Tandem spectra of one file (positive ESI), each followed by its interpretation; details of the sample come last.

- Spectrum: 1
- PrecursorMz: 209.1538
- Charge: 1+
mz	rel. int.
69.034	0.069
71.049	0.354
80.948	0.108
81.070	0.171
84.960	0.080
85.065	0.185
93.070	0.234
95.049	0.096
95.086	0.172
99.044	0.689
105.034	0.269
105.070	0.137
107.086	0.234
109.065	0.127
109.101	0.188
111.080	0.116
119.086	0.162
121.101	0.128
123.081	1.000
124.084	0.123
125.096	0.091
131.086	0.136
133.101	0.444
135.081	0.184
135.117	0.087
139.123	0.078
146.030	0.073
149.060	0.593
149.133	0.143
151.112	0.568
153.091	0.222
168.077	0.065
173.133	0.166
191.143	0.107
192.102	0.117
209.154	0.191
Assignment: C13H21O2+; most likely C13H20O2 as [M+H]+. No structure assigned. Confidence 0.78. It comes off at 237 s.
Chance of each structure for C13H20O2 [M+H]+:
  CC(=O)C=CC12OC1(C)CCCC2(C)C, p=12%
  3,5,5-trimethyl-4-(3-oxobutyl)cyclohex-2-en-1-one, CC(=O)CCC1C(C)=CC(=O)CC1(C)C, p=9%
  other, p=79%
Fragment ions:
  69.034 C4H5O+
  71.049 C4H7O+
  81.070 C6H9+
  85.065 C5H9O+
  93.070 C7H9+
  95.049 C6H7O+
  95.086 C7H11+
  99.044 C5H7O2+
  105.034 C7H5O+
  105.070 C8H9+
  107.086 C8H11+
  109.065 C7H9O+
  109.101 C8H13+
  111.080 C7H11O+
  119.086 C9H11+
  121.101 C9H13+
  123.081 C8H11O+
  125.096 C8H13O+
  131.086 C10H11+
  133.101 C10H13+
  135.081 C9H11O+
  135.117 C10H15+
  149.133 C11H17+
  151.112 C10H15O+
  153.091 C9H13O2+
  173.133 C13H17+
  191.143 C13H19O+
  209.154 C13H21O2+ (precursor)

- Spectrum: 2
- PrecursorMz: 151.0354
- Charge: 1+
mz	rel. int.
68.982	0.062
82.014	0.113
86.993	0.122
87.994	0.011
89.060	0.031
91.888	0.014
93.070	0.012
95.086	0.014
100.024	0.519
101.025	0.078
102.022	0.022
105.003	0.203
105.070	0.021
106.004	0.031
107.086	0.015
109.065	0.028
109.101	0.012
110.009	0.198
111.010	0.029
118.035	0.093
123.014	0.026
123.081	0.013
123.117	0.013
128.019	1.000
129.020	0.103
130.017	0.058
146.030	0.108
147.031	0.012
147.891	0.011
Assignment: Probably not a sample metabolite as such: magnesium adduct ion, MgC5H7N2O2+. Confidence 0.79. It comes off at 237 s.

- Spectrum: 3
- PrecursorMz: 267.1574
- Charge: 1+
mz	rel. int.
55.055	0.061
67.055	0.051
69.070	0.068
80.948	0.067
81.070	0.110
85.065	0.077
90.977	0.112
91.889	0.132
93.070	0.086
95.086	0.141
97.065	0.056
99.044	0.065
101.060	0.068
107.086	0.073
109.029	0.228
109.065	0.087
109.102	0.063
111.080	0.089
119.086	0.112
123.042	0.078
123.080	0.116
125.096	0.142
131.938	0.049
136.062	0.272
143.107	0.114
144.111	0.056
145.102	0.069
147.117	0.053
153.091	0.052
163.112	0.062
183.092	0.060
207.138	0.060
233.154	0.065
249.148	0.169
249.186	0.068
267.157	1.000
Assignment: Tentative composition C13H24NaO4+. This ion alone may not settle the call. Confidence 0.70. It comes off at 238 s.
Fragment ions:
  55.055 C4H7+
  67.055 C5H7+
  69.070 C5H9+
  81.070 C6H9+
  85.065 C5H9O+
  93.070 C7H9+
  95.086 C7H11+
  97.065 C6H9O+
  99.044 C5H7O2+
  101.060 C5H9O2+
  107.086 C8H11+
  109.029 C6H5O2+
  109.065 C7H9O+
  109.102 C8H13+
  111.080 C7H11O+
  119.086 C9H11+
  123.042 C5H8NaO2+
  123.080 C8H11O+
  125.096 C8H13O+
  143.107 C8H15O2+
  145.102 C11H13+
  147.117 C11H15+
  153.091 C9H13O2+
  163.112 C11H15O+
  207.138 C13H19O2+
  267.157 C13H24NaO4+ (precursor)

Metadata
Species: Homo sapiens
Mass spectrometer: Q Exactive
Preparation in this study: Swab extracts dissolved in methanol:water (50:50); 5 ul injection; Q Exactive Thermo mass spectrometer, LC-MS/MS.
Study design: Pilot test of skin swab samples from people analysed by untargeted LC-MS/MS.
Method: Q Exactive, LC-MS/MS
Extract: methanol:water (50:50)
Material: skin swab
Dataset: CMI Loreal pilot swab samples test
Accession: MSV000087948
